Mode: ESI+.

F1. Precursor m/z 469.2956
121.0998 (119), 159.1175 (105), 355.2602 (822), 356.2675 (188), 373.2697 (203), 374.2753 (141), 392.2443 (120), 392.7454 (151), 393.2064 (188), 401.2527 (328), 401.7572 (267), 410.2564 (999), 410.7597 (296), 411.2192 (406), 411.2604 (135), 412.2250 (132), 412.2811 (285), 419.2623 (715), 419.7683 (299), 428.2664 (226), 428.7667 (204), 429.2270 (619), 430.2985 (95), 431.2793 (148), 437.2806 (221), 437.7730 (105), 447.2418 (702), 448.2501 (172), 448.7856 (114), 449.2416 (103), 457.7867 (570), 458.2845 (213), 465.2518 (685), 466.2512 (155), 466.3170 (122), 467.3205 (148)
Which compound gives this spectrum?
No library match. No formula scored well. Small ions: 159.1175 C12H15+. tR 5.1 min.

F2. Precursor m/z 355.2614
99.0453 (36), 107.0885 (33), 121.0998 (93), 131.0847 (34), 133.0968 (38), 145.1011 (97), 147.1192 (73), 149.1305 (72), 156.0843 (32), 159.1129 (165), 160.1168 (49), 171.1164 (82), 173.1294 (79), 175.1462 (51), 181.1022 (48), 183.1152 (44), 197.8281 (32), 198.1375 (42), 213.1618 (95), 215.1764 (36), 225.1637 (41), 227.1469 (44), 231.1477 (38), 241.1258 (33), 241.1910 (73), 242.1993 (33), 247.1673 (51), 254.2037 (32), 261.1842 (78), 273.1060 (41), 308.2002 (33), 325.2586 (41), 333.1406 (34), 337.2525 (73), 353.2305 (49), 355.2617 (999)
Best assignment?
Ion formula C24H35O2+; adduct and structure open. tR 5.1 min.

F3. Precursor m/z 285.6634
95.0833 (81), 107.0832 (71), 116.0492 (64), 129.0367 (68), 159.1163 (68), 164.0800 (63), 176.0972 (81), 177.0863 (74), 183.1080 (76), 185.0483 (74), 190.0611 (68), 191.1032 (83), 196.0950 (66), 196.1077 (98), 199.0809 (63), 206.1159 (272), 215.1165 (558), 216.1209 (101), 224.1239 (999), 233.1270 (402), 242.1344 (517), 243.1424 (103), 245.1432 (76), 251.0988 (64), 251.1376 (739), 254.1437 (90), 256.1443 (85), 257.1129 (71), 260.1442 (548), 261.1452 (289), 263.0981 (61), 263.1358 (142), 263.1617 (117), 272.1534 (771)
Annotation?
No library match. No formula scored well. tR 5.1 min.

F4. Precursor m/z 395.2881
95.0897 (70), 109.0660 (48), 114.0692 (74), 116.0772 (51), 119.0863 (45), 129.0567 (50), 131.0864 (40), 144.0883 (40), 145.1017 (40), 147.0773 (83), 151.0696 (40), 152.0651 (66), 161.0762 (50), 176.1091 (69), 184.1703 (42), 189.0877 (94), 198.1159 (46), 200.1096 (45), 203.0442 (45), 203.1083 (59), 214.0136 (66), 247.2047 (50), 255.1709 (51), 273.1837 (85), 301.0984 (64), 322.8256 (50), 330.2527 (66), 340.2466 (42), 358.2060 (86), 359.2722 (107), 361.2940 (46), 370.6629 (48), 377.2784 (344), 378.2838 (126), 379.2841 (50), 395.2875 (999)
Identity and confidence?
Ion formula probably C22H39N2O4+. A better scan would help confirm this. tR 5.0 min.

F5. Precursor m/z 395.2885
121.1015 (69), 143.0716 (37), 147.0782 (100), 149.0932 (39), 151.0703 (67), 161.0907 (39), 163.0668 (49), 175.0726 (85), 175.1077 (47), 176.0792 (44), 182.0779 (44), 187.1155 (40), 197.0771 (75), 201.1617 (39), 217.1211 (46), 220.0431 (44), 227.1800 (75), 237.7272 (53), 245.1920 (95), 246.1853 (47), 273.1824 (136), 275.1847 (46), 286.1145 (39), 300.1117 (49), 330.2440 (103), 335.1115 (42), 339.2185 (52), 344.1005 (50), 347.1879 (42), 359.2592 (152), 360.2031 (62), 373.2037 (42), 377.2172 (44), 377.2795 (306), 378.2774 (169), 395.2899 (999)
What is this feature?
Ion formula probably C22H39N2O4+. A better scan would help confirm this. tR 5.1 min.

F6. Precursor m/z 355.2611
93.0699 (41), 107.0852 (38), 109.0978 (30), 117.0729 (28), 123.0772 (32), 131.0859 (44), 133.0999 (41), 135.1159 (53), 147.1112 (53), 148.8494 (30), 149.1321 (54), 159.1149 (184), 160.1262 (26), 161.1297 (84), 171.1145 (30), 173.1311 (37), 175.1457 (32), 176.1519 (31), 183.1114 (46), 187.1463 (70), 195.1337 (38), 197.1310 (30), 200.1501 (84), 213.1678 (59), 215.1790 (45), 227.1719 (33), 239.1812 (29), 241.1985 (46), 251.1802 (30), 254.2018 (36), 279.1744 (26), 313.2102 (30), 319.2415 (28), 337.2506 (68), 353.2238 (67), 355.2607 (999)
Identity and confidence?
Ion formula C24H35O2+; adduct and structure open. tR 5.1 min.

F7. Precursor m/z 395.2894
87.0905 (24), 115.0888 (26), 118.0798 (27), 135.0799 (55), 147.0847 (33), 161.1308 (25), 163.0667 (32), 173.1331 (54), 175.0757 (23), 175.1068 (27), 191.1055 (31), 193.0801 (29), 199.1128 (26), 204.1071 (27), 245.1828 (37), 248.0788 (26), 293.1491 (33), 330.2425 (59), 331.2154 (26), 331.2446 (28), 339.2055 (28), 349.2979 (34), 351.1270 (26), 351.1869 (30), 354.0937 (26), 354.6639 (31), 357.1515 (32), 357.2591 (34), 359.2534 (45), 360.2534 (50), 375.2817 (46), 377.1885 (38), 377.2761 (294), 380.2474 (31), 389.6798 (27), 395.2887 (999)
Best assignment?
Ion formula probably C22H39N2O4+. A better scan would help confirm this. tR 5.1 min.

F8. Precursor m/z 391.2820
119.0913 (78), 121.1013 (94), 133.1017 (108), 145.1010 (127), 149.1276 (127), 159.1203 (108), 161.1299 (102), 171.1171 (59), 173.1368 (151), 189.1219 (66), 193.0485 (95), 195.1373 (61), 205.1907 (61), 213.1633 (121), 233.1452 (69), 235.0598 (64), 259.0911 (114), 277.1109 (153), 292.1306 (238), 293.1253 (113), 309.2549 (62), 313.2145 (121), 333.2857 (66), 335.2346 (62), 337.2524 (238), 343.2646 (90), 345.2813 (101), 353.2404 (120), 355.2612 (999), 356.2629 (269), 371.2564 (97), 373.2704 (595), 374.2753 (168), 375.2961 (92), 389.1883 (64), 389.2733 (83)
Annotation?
Ion formula C24H39O4+; adduct and structure open. tR 5.1 min.

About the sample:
Organism or sample type: Mus musculus
MS platform: maXis
Preparation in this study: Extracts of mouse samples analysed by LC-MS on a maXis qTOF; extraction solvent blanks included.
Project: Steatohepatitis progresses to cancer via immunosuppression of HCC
Keywords: HCC, NAFLD, NASH
Repository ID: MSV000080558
